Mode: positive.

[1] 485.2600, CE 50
strong (>30%): 84.0443 [C4H6NO+] 86.0963 [C5H12N+] 132.1017 [C6H14NO2+] 197.1282 [C10H17N2O2+]
medium (5-30%): 129.0662 [C5H9N2O2+] 243.1338 [C11H19N2O4+]
weak (<5%): 56.0495 [C3H6N+] 69.0699 76.0709 98.9566 141.0644 225.1225 284.0504
Assignment: Best ion formula, uncertain: C22H37N4O8+. Class: Carboxylic acids and derivatives. Retention 1.9 min.
Candidates for C11H18N2O4 [2M+H]+, with the chance of each: Pyroglutamylleucine, CC(C)CC(NC(=O)C1CCC(=O)N1)C(=O)O 0.30; CC(C)CC1NC(=O)C(CCC(=O)O)NC1=O 0.09; PyroglutamylIsoleucine, CCC(C)C(NC(=O)C1CCC(=O)N1)C(=O)O 0.05; not listed 0.56

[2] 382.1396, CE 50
strong (>30%): 70.0653 [C4H8N+] 110.0714 [C5H8N3+] 146.0600 [C9H8NO+] 254.8084
medium (5-30%): 62.9369 119.9940
Assignment: C20H20N3O5+; most likely C20H19N3O5 as [M+H]+. No structure assigned. A better scan would help confirm this. Retention 1.8 min.
Candidates for C20H19N3O5 [M+H]+, with the chance of each: O=C1NC(Cc2ccc(O)cc2)C(=O)N2OC3Nc4ccccc4C3(O)CC12 (in silico) 0.07; O=C1NC(CC2(O)C(=O)Nc3ccccc32)C(=O)NC1Cc1ccc(O)cc1 (in silico) 0.03; not listed 0.90

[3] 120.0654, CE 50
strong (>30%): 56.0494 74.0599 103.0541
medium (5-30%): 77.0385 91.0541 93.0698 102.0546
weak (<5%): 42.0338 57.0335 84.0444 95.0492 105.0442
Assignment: The ion is C4H10NO3+. Retention 1.9 min.

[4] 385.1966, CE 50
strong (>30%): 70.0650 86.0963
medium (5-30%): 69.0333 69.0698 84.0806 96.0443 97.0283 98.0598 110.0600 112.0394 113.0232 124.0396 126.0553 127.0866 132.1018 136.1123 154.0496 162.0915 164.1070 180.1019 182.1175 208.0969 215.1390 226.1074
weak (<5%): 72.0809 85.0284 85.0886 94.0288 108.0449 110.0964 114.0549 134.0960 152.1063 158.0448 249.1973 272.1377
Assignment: Losses from the precursor: C8H13NO5 to 182.1175. Candidate ion formulas, none certain: C18H29N2O7+ (score 0.85, explains 100%). The first would be C18H28N2O7 as [M+H]+. If C18H29N2O7+: fragments: 226.1074 C11H16NO4+, 215.1390 C10H19N2O3+, 208.0969 C11H14NO3+, 182.1175 C10H16NO2+, 180.1019 C10H14NO2+, 164.1070 C10H14NO+, 162.0915 C10H12NO+, 158.0448 C6H8NO4+, 154.0496 C7H8NO3+, 136.1123 C9H14N+, 132.1018 C6H14NO2+, 127.0866 C6H11N2O+, 126.0553 C6H8NO2+, 124.0396 C6H6NO2+, 113.0232 C5H5O3+, 112.0394 C5H6NO2+, 110.0600 C6H8NO+, 108.0449 C6H6NO+, 98.0598 C5H8NO+, 97.0283 C5H5O2+, 96.0443 C5H6NO+, 94.0288 C5H4NO+, 86.0963 C5H12N+, 84.0806 C5H10N+, 72.0809 C4H10N+, 70.0650 C4H8N+, 69.0698 C5H9+, 69.0333 C4H5O+. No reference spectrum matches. Retention 1.9 min.

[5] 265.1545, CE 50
strong (>30%): 120.0807 [C8H10N+]
medium (5-30%): 72.0807 [C4H10N+] 103.0541 [C8H7+]
weak (<5%): 55.0541 93.0699 118.0861
Assignment: [M+H]+ of C14H20N2O3; probably Phenylalanylvaline, CC(C)C(NC(=O)C(N)Cc1ccccc1)C(=O)O or a near isomer. Class: Carboxylic acids and derivatives. Retention 1.9 min.
Candidates for C14H20N2O3 [M+H]+, with the chance of each: Phenylalanylvaline, CC(C)C(NC(=O)C(N)Cc1ccccc1)C(=O)O 0.79; not listed 0.21

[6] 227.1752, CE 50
strong (>30%): 70.0650 [C4H8N+] 86.0963 [C5H12N+] 181.0763 199.0866
medium (5-30%): 68.0494 [C4H6N+] 69.0697 [C5H9+] 84.0443 [C4H6NO+] 125.0708 [C6H9N2O+] 154.0652 181.0974 181.1325 [C10H17N2O+]
weak (<5%): 55.0545 56.0494 58.0652 72.0809 82.0651 84.0810 86.0602 96.0444 113.0708 114.0548 114.0914 124.1122 153.1381 [C9H17N2+] 179.0801 209.0713 209.0925 222.1036
Assignment: C12H23N2O2+; most likely C12H22N2O2 as [M+H]+. No structure assigned. A better scan would help confirm this. The spectrum may be mixed. Retention 1.9 min.

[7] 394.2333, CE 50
strong (>30%): 72.0807 [C4H10N+] 86.0964 [C5H12N+] 136.0755 [C8H10NO+]
medium (5-30%): 55.0542 [C4H7+] 91.0542 [C7H7+] 119.0491 [C8H7O+] 120.0808 [C8H10N+] 185.1647 [C10H21N2O+] 235.1431 [C13H19N2O2+]
weak (<5%): 57.9288 64.0604 70.0651 132.1019 241.9532 274.8897 301.7118
Assignment: Tentatively Tyr-Val-Leu, CC(C)CC(NC(=O)C(NC(=O)C(N)Cc1ccc(O)cc1)C(C)C)C(=O)O or a related isomer (C20H31N3O5, [M+H]+). Retention 1.9 min.
Candidates for C20H31N3O5 [M+H]+, with the chance of each: Tyr-Val-Leu, CC(C)CC(NC(=O)C(NC(=O)C(N)Cc1ccc(O)cc1)C(C)C)C(=O)O 0.25; Tyr-Val-Ile, CCC(C)C(NC(=O)C(NC(=O)C(N)Cc1ccc(O)cc1)C(C)C)C(=O)O 0.07; not listed 0.68

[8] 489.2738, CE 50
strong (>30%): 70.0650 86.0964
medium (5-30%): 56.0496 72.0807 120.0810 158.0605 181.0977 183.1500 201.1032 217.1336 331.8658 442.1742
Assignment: Small ions: 120.0810 C8H10N+, 86.0964 C5H12N+, 72.0807 C4H10N+, 70.0650 C4H8N+, 56.0496 C3H6N+. Often a marker: 86.0964 (leucine or isoleucine immonium), 70.0650 (proline immonium); isomers are possible. Formula: undetermined. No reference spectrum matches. Retention 1.9 min.

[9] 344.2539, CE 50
strong (>30%): 86.0963 [C5H12N+]
medium (5-30%): 69.0698 [C5H9+] 72.0807 [C4H10N+] 199.1803 [C11H23N2O+]
weak (<5%): 70.0651 185.1648 231.1706
Assignment: Tentatively Leu-Ile-Val, CCC(C)C(NC(=O)C(N)CC(C)C)C(=O)NC(C(=O)O)C(C)C or a related isomer (C17H33N3O4, [M+H]+). Retention 1.9 min.
Candidates for C17H33N3O4 [M+H]+, with the chance of each: Ile-Ile-Val, CCC(C)C(N)C(=O)NC(C(=O)NC(C(=O)O)C(C)C)C(C)CC 0.18; Leu-Ile-Val, CCC(C)C(NC(=O)C(N)CC(C)C)C(=O)NC(C(=O)O)C(C)C 0.07; Ile-Leu-Val, CCC(C)C(N)C(=O)NC(CC(C)C)C(=O)NC(C(=O)O)C(C)C 0.07; Leu-Leu-Val, CC(C)CC(N)C(=O)NC(CC(C)C)C(=O)NC(C(=O)O)C(C)C 0.05; not listed 0.63

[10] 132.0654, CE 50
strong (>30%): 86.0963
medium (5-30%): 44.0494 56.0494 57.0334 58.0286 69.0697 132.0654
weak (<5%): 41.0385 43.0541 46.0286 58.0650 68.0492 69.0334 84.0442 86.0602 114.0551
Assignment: The ion is C5H10NO3+. Much of the strong signal is not assigned to this ion. The spectrum may be mixed. Retention 1.9 min.

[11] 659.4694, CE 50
strong (>30%): 72.0807 [C4H10N+] 86.0964 [C5H12N+]
medium (5-30%): 70.0652 [C4H8N+] 97.1215 171.1494 [C9H19N2O+] 185.1629 190.7764 199.1439 [C10H19N2O2+] 199.1806 [C11H23N2O+] 227.1744 [C12H23N2O2+] 475.6752
Assignment: Best ion formula, uncertain: C32H63N6O8+. Retention 1.9 min.
Candidates for C16H31N3O4 [2M+H]+, with the chance of each: Val-Leu-Val, CC(C)CC(NC(=O)C(N)C(C)C)C(=O)NC(C(=O)O)C(C)C 0.18; Val-Val-Ile, CCC(C)C(NC(=O)C(NC(=O)C(N)C(C)C)C(C)C)C(=O)O 0.08; Val-Ile-Val, CCC(C)C(NC(=O)C(N)C(C)C)C(=O)NC(C(=O)O)C(C)C 0.05; Val-Val-Leu, CC(C)CC(NC(=O)C(NC(=O)C(N)C(C)C)C(C)C)C(=O)O 0.04; not listed 0.65

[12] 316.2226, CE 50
strong (>30%): 72.0807 [C4H10N+]
medium (5-30%): 55.0542 [C4H7+] 86.0963 [C5H12N+] 171.1491 [C9H19N2O+]
weak (<5%): 70.0648 199.1447 217.1538
Assignment: [M+H]+ of C15H29N3O4; probably CC(C)C(N)C(=O)NC(C(=O)NC(C(=O)O)C(C)C)C(C)C or a near isomer. Retention 1.9 min.
Candidates for C15H29N3O4 [M+H]+, with the chance of each: CC(C)C(N)C(=O)NC(C(=O)NC(C(=O)O)C(C)C)C(C)C 0.77; not listed 0.23

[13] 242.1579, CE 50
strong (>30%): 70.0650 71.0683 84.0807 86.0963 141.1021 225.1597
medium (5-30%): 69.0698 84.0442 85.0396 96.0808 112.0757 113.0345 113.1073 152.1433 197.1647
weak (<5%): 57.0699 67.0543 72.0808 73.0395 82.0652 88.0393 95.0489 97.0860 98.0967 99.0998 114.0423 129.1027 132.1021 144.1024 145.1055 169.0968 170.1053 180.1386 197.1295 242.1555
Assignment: The ion is C12H21N2O3+. What was isolated is the M+1 isotope of that ion. The spectrum may be mixed. Retention 1.9 min.

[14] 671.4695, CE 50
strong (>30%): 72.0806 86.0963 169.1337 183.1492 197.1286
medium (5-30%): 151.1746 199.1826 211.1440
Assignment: Small ions: 169.1337 C9H17N2O+, 86.0963 C5H12N+, 72.0806 C4H10N+. Often a marker: 86.0963 (leucine or isoleucine immonium); isomers are possible. Candidate ion formulas, none certain: C33H63N6O8+ (score 0.41, explains 85%). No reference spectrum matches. Retention 1.8 min.

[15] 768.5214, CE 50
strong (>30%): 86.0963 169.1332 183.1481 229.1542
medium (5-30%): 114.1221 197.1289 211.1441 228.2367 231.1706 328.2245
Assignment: Small ions: 169.1332 C9H17N2O+, 86.0963 C5H12N+. Often a marker: 86.0963 (leucine or isoleucine immonium); isomers are possible. Formula: undetermined. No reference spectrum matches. Retention 1.9 min.

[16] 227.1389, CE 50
strong (>30%): 70.0650 [C4H8N+] 86.0963 [C5H12N+] 199.0865
medium (5-30%): 68.0494 [C4H6N+] 69.0696 [C5H9+] 84.0443 [C4H6NO+] 125.0707 [C6H9N2O+] 154.0649 181.0762 181.0973 [C9H13N2O2+] 181.1326 [C10H17N2O+] 209.0921
weak (<5%): 55.0542 56.0495 58.0651 72.0808 82.0650 84.0806 85.0106 86.0602 113.0710 114.0551 124.1120 153.1384 209.0705 227.1375 [precursor]
Assignment: C11H19N2O3+; most likely C11H18N2O3 as [M+H]+. No structure assigned. Class: Carboxylic acids and derivatives. The spectrum may be mixed. Retention 1.9 min.
Candidates for C11H18N2O3 [M+H]+, with the chance of each: CCC(C)C1NC(=O)C2C(O)CCN2C1=O 0.08; CCC(C)C1NC(=O)C2CCC(O)N2C1=O 0.05; cyclo(2-Hydroxy-Pro-Leu), CC(C)CC1NC(=O)C2(O)CCCN2C1=O 0.04; Staphyloamide A, CCC(C)C1NC(=O)C2(O)CCCN2C1=O 0.04; CC(C)CC1NC(=O)C2C(O)CCN2C1=O 0.03; not listed 0.76

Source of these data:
Organism: Escherichia coli
Mass spectrometer: Thermo Orbitrap Exploris 240
Strain: clinical isolate
Time: 2 h
Dose: 4x MIC
Material: culture supernatant
Dataset: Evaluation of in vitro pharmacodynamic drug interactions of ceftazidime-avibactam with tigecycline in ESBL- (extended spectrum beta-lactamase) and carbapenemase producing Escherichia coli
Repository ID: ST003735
